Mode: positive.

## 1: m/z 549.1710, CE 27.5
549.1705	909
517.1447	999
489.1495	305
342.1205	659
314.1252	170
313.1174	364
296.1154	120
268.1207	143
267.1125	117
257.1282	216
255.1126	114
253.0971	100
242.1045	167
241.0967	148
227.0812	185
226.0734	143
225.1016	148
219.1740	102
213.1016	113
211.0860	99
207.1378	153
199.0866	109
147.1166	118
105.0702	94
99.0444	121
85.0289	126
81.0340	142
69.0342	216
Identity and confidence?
Losses from the precursor: CH4O to 517.1447. Low-mass fragments fit 147.1166 C11H15+, 105.0702 C8H9+, 99.0444 C5H7O2+, 85.0289 C4H5O2+, 81.0340 C5H5O+. Formula: undetermined. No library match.

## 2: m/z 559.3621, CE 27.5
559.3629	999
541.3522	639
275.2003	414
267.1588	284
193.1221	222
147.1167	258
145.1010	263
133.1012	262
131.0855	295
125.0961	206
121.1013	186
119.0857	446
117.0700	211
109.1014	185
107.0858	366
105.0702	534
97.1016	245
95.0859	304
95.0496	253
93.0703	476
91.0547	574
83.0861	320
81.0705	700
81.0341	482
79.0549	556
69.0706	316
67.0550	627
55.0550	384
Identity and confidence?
Ion formula probably C33H51O7+.
Peak assignments: 55.0550 = C4H7+ | 67.0550 = C5H7+ | 69.0706 = C5H9+ | 79.0549 = C6H7+ | 81.0341 = C5H5O+ | 81.0705 = C6H9+ | 83.0861 = C6H11+ | 91.0547 = C7H7+ | 93.0703 = C7H9+ | 95.0496 = C6H7O+ | 95.0859 = C7H11+ | 97.1016 = C7H13+ | 105.0702 = C8H9+ | 107.0858 = C8H11+ | 109.1014 = C8H13+ | 117.0700 = C9H9+ | 119.0857 = C9H11+ | 121.1013 = C9H13+ | 125.0961 = C8H13O+ | 131.0855 = C10H11+ | 133.1012 = C10H13+ | 145.1010 = C11H13+ | 147.1167 = C11H15+ | 193.1221 = C12H17O2+ | 267.1588 = C15H23O4+ | 275.2003 = C18H27O2+ | 541.3522 = C33H49O6+ (loss of H2O) | 559.3629 = C33H51O7+ precursor

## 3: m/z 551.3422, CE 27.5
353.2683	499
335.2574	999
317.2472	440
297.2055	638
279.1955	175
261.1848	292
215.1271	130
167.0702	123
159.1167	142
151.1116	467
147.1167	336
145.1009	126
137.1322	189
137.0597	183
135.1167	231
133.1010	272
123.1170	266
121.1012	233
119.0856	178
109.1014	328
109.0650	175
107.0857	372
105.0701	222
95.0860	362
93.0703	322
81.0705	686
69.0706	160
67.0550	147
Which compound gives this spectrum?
Ion formula probably C27H51O11+.
Peak assignments: 67.0550 = C5H7+ | 69.0706 = C5H9+ | 81.0705 = C6H9+ | 93.0703 = C7H9+ | 95.0860 = C7H11+ | 105.0701 = C8H9+ | 107.0857 = C8H11+ | 109.0650 = C7H9O+ | 109.1014 = C8H13+ | 119.0856 = C9H11+ | 121.1012 = C9H13+ | 123.1170 = C9H15+ | 133.1010 = C10H13+ | 135.1167 = C10H15+ | 137.0597 = C8H9O2+ | 137.1322 = C10H17+ | 145.1009 = C11H13+ | 147.1167 = C11H15+ | 151.1116 = C10H15O+ | 159.1167 = C12H15+ | 167.0702 = C9H11O3+ | 215.1271 = C11H19O4+ | 261.1848 = C17H25O2+ | 279.1955 = C17H27O3+ | 297.2055 = C17H29O4+ | 353.2683 = C21H37O4+ (loss of C6H14O7)

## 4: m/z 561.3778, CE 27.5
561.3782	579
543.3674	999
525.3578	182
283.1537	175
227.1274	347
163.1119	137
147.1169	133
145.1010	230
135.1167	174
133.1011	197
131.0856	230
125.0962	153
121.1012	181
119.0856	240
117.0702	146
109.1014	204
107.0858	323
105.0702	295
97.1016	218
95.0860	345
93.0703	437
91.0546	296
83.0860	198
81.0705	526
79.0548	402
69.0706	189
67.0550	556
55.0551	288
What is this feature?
C33H53O7+; most likely C33H52O7 as [M+H]+. No structure assigned.
Peak assignments: 55.0551 = C4H7+ | 67.0550 = C5H7+ | 69.0706 = C5H9+ | 79.0548 = C6H7+ | 81.0705 = C6H9+ | 83.0860 = C6H11+ | 91.0546 = C7H7+ | 93.0703 = C7H9+ | 95.0860 = C7H11+ | 97.1016 = C7H13+ | 105.0702 = C8H9+ | 107.0858 = C8H11+ | 109.1014 = C8H13+ | 117.0702 = C9H9+ | 119.0856 = C9H11+ | 121.1012 = C9H13+ | 125.0962 = C8H13O+ | 131.0856 = C10H11+ | 133.1011 = C10H13+ | 135.1167 = C10H15+ | 145.1010 = C11H13+ | 147.1169 = C11H15+ | 163.1119 = C11H15O+ | 227.1274 = C12H19O4+ | 283.1537 = C15H23O5+ | 525.3578 = C33H49O5+ (loss of 2 H2O) | 543.3674 = C33H51O6+ (loss of H2O) | 561.3782 = C33H53O7+ precursor

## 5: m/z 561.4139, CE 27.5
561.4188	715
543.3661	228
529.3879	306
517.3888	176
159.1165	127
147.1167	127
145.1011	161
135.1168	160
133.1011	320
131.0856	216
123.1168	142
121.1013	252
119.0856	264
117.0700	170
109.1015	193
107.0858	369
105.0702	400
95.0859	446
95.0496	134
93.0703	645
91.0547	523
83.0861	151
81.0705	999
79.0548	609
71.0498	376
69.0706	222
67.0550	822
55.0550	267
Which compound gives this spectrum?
Ion formula probably C34H57O6+.
Peak assignments: 55.0550 = C4H7+ | 67.0550 = C5H7+ | 69.0706 = C5H9+ | 71.0498 = C4H7O+ | 79.0548 = C6H7+ | 81.0705 = C6H9+ | 83.0861 = C6H11+ | 91.0547 = C7H7+ | 93.0703 = C7H9+ | 95.0496 = C6H7O+ | 95.0859 = C7H11+ | 105.0702 = C8H9+ | 107.0858 = C8H11+ | 109.1015 = C8H13+ | 117.0700 = C9H9+ | 119.0856 = C9H11+ | 121.1013 = C9H13+ | 123.1168 = C9H15+ | 131.0856 = C10H11+ | 133.1011 = C10H13+ | 135.1168 = C10H15+ | 145.1011 = C11H13+ | 147.1167 = C11H15+ | 159.1165 = C12H15+ | 517.3888 = C32H53O5+ (loss of C2H4O) | 529.3879 = C33H53O5+ (loss of CH4O) | 561.4188 = C34H57O6+ precursor

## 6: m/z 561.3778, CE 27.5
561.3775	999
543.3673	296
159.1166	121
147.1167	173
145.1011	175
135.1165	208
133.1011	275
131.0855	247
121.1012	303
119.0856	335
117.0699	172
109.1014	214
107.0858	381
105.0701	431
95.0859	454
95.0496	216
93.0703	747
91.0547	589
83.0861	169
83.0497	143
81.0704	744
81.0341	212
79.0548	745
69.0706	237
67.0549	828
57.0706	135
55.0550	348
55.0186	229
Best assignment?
C33H53O7+; most likely C33H52O7 as [M+H]+. No structure assigned.
Peak assignments: 55.0186 = C3H3O+ | 55.0550 = C4H7+ | 57.0706 = C4H9+ | 67.0549 = C5H7+ | 69.0706 = C5H9+ | 79.0548 = C6H7+ | 81.0341 = C5H5O+ | 81.0704 = C6H9+ | 83.0497 = C5H7O+ | 83.0861 = C6H11+ | 91.0547 = C7H7+ | 93.0703 = C7H9+ | 95.0496 = C6H7O+ | 95.0859 = C7H11+ | 105.0701 = C8H9+ | 107.0858 = C8H11+ | 109.1014 = C8H13+ | 117.0699 = C9H9+ | 119.0856 = C9H11+ | 121.1012 = C9H13+ | 131.0855 = C10H11+ | 133.1011 = C10H13+ | 135.1165 = C10H15+ | 145.1011 = C11H13+ | 147.1167 = C11H15+ | 159.1166 = C12H15+ | 543.3673 = C33H51O6+ (loss of H2O) | 561.3775 = C33H53O7+ precursor

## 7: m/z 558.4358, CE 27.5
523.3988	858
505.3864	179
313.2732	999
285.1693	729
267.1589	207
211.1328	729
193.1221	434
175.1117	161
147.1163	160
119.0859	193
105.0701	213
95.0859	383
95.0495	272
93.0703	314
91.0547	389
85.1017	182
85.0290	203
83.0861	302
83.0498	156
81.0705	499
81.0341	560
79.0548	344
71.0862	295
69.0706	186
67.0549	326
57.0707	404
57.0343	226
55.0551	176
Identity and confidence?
Ion formula probably C31H60NO7+.
Peak assignments: 55.0551 = C4H7+ | 57.0343 = C3H5O+ | 57.0707 = C4H9+ | 67.0549 = C5H7+ | 69.0706 = C5H9+ | 71.0862 = C5H11+ | 79.0548 = C6H7+ | 81.0341 = C5H5O+ | 81.0705 = C6H9+ | 83.0498 = C5H7O+ | 83.0861 = C6H11+ | 85.0290 = C4H5O2+ | 85.1017 = C6H13+ | 91.0547 = C7H7+ | 93.0703 = C7H9+ | 95.0495 = C6H7O+ | 95.0859 = C7H11+ | 105.0701 = C8H9+ | 119.0859 = C9H11+ | 147.1163 = C11H15+ | 175.1117 = C12H15O+ | 193.1221 = C12H17O2+ | 211.1328 = C12H19O3+ | 267.1589 = C15H23O4+ | 285.1693 = C15H25O5+ | 313.2732 = C19H37O3+ | 523.3988 = C31H55O6+ (loss of H2O + NH3)

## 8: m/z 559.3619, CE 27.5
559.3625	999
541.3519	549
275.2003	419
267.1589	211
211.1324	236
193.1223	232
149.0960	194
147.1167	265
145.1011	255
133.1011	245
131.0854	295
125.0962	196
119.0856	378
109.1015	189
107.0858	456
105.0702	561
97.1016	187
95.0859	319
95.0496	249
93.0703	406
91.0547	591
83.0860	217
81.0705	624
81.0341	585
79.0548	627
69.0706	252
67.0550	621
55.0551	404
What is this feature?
Ion formula probably C33H51O7+.
Peak assignments: 55.0551 = C4H7+ | 67.0550 = C5H7+ | 69.0706 = C5H9+ | 79.0548 = C6H7+ | 81.0341 = C5H5O+ | 81.0705 = C6H9+ | 83.0860 = C6H11+ | 91.0547 = C7H7+ | 93.0703 = C7H9+ | 95.0496 = C6H7O+ | 95.0859 = C7H11+ | 97.1016 = C7H13+ | 105.0702 = C8H9+ | 107.0858 = C8H11+ | 109.1015 = C8H13+ | 119.0856 = C9H11+ | 125.0962 = C8H13O+ | 131.0854 = C10H11+ | 133.1011 = C10H13+ | 145.1011 = C11H13+ | 147.1167 = C11H15+ | 149.0960 = C10H13O+ | 193.1223 = C12H17O2+ | 211.1324 = C12H19O3+ | 267.1589 = C15H23O4+ | 275.2003 = C18H27O2+ | 541.3519 = C33H49O6+ (loss of H2O) | 559.3625 = C33H51O7+ precursor

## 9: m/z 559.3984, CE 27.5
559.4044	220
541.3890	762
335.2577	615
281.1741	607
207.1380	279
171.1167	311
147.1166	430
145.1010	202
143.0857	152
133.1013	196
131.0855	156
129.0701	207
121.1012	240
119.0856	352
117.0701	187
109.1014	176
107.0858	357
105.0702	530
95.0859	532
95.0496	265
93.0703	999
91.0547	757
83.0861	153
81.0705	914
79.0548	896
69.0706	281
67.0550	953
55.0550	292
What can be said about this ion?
Ion formula probably C34H55O6+.
Peak assignments: 55.0550 = C4H7+ | 67.0550 = C5H7+ | 69.0706 = C5H9+ | 79.0548 = C6H7+ | 81.0705 = C6H9+ | 83.0861 = C6H11+ | 91.0547 = C7H7+ | 93.0703 = C7H9+ | 95.0496 = C6H7O+ | 95.0859 = C7H11+ | 105.0702 = C8H9+ | 107.0858 = C8H11+ | 109.1014 = C8H13+ | 117.0701 = C9H9+ | 119.0856 = C9H11+ | 121.1012 = C9H13+ | 129.0701 = C10H9+ | 131.0855 = C10H11+ | 133.1013 = C10H13+ | 143.0857 = C11H11+ | 145.1010 = C11H13+ | 147.1166 = C11H15+ | 171.1167 = C13H15+ | 207.1380 = C13H19O2+ | 281.1741 = C16H25O4+ | 335.2577 = C21H35O3+ | 541.3890 = C34H53O5+ (loss of H2O) | 559.4044 = C34H55O6+ precursor

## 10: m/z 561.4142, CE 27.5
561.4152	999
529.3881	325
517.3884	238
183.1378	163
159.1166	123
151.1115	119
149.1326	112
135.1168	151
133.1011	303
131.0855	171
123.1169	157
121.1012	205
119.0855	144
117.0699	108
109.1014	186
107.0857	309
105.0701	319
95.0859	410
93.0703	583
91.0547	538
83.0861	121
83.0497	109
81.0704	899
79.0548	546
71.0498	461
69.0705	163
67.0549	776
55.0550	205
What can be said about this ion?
Ion formula probably C34H57O6+.
Peak assignments: 55.0550 = C4H7+ | 67.0549 = C5H7+ | 69.0705 = C5H9+ | 71.0498 = C4H7O+ | 79.0548 = C6H7+ | 81.0704 = C6H9+ | 83.0497 = C5H7O+ | 83.0861 = C6H11+ | 91.0547 = C7H7+ | 93.0703 = C7H9+ | 95.0859 = C7H11+ | 105.0701 = C8H9+ | 107.0857 = C8H11+ | 109.1014 = C8H13+ | 117.0699 = C9H9+ | 119.0855 = C9H11+ | 121.1012 = C9H13+ | 123.1169 = C9H15+ | 131.0855 = C10H11+ | 133.1011 = C10H13+ | 135.1168 = C10H15+ | 149.1326 = C11H17+ | 151.1115 = C10H15O+ | 159.1166 = C12H15+ | 183.1378 = C11H19O2+ | 517.3884 = C32H53O5+ (loss of C2H4O) | 529.3881 = C33H53O5+ (loss of CH4O) | 561.4152 = C34H57O6+ precursor

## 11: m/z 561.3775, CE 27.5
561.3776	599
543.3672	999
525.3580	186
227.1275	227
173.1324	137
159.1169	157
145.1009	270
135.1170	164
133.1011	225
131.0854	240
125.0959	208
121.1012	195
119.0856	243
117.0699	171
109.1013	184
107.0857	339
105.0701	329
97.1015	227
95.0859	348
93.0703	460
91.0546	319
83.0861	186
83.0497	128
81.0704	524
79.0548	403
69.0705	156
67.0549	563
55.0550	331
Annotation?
C33H53O7+; most likely C33H52O7 as [M+H]+. No structure assigned.
Peak assignments: 55.0550 = C4H7+ | 67.0549 = C5H7+ | 69.0705 = C5H9+ | 79.0548 = C6H7+ | 81.0704 = C6H9+ | 83.0497 = C5H7O+ | 83.0861 = C6H11+ | 91.0546 = C7H7+ | 93.0703 = C7H9+ | 95.0859 = C7H11+ | 97.1015 = C7H13+ | 105.0701 = C8H9+ | 107.0857 = C8H11+ | 109.1013 = C8H13+ | 117.0699 = C9H9+ | 119.0856 = C9H11+ | 121.1012 = C9H13+ | 125.0959 = C8H13O+ | 131.0854 = C10H11+ | 133.1011 = C10H13+ | 135.1170 = C10H15+ | 145.1009 = C11H13+ | 159.1169 = C12H15+ | 173.1324 = C13H17+ | 227.1275 = C12H19O4+ | 525.3580 = C33H49O5+ (loss of 2 H2O) | 543.3672 = C33H51O6+ (loss of H2O) | 561.3776 = C33H53O7+ precursor

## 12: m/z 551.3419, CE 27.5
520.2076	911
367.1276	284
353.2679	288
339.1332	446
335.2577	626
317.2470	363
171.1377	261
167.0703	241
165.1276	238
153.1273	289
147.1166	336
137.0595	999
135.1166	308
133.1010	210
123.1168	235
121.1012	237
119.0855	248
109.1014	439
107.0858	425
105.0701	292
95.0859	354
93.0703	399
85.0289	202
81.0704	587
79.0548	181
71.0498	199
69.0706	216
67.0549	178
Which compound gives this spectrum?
Low-mass fragments fit 171.1377 C10H19O2+, 165.1276 C11H17O+, 153.1273 C10H17O+, 147.1166 C11H15+, 135.1166 C10H15+, 133.1010 C10H13+, 123.1168 C9H15+, 121.1012 C9H13+, 119.0855 C9H11+, 109.1014 C8H13+, 107.0858 C8H11+, 105.0701 C8H9+, 95.0859 C7H11+, 93.0703 C7H9+, 85.0289 C4H5O2+, 81.0704 C6H9+, 79.0548 C6H7+. Formula: undetermined. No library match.

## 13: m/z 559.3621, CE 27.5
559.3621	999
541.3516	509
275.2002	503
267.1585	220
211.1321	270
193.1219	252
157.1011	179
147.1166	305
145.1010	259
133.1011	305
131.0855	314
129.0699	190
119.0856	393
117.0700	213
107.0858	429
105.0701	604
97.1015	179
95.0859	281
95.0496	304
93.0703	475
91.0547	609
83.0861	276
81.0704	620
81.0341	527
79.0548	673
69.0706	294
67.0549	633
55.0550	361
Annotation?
Ion formula probably C33H51O7+.
Peak assignments: 55.0550 = C4H7+ | 67.0549 = C5H7+ | 69.0706 = C5H9+ | 79.0548 = C6H7+ | 81.0341 = C5H5O+ | 81.0704 = C6H9+ | 83.0861 = C6H11+ | 91.0547 = C7H7+ | 93.0703 = C7H9+ | 95.0496 = C6H7O+ | 95.0859 = C7H11+ | 97.1015 = C7H13+ | 105.0701 = C8H9+ | 107.0858 = C8H11+ | 117.0700 = C9H9+ | 119.0856 = C9H11+ | 129.0699 = C10H9+ | 131.0855 = C10H11+ | 133.1011 = C10H13+ | 145.1010 = C11H13+ | 147.1166 = C11H15+ | 157.1011 = C12H13+ | 193.1219 = C12H17O2+ | 211.1321 = C12H19O3+ | 267.1585 = C15H23O4+ | 275.2002 = C18H27O2+ | 541.3516 = C33H49O6+ (loss of H2O) | 559.3621 = C33H51O7+ precursor

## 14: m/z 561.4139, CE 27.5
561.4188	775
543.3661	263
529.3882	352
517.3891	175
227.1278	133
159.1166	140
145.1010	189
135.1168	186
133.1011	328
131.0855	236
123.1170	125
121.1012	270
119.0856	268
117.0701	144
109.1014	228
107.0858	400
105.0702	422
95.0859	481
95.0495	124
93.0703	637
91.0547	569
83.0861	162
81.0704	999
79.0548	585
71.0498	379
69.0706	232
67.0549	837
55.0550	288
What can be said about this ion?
Ion formula probably C34H57O6+.
Peak assignments: 55.0550 = C4H7+ | 67.0549 = C5H7+ | 69.0706 = C5H9+ | 71.0498 = C4H7O+ | 79.0548 = C6H7+ | 81.0704 = C6H9+ | 83.0861 = C6H11+ | 91.0547 = C7H7+ | 93.0703 = C7H9+ | 95.0495 = C6H7O+ | 95.0859 = C7H11+ | 105.0702 = C8H9+ | 107.0858 = C8H11+ | 109.1014 = C8H13+ | 117.0701 = C9H9+ | 119.0856 = C9H11+ | 121.1012 = C9H13+ | 123.1170 = C9H15+ | 131.0855 = C10H11+ | 133.1011 = C10H13+ | 135.1168 = C10H15+ | 145.1010 = C11H13+ | 159.1166 = C12H15+ | 227.1278 = C12H19O4+ | 517.3891 = C32H53O5+ (loss of C2H4O) | 529.3882 = C33H53O5+ (loss of CH4O) | 561.4188 = C34H57O6+ precursor

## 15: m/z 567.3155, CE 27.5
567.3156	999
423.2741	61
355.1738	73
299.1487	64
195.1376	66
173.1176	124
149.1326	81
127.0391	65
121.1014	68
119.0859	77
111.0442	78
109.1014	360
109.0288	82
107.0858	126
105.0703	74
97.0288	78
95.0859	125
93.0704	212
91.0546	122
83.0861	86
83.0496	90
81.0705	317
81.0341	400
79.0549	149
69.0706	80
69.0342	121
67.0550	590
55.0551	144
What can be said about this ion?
Ion formula probably C30H47O10+.
Peak assignments: 55.0551 = C4H7+ | 67.0550 = C5H7+ | 69.0342 = C4H5O+ | 69.0706 = C5H9+ | 79.0549 = C6H7+ | 81.0341 = C5H5O+ | 81.0705 = C6H9+ | 83.0496 = C5H7O+ | 83.0861 = C6H11+ | 91.0546 = C7H7+ | 93.0704 = C7H9+ | 95.0859 = C7H11+ | 97.0288 = C5H5O2+ | 105.0703 = C8H9+ | 107.0858 = C8H11+ | 109.0288 = C6H5O2+ | 109.1014 = C8H13+ | 111.0442 = C6H7O2+ | 119.0859 = C9H11+ | 121.1014 = C9H13+ | 127.0391 = C6H7O3+ | 149.1326 = C11H17+ | 173.1176 = C9H17O3+ | 195.1376 = C12H19O2+ | 299.1487 = C15H23O6+ | 423.2741 = C24H39O6+ (loss of C6H8O4) | 567.3156 = C30H47O10+ precursor

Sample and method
Source given for the study: Quercus aliena var. acutiserrata
Instrument: Q Exactive
Data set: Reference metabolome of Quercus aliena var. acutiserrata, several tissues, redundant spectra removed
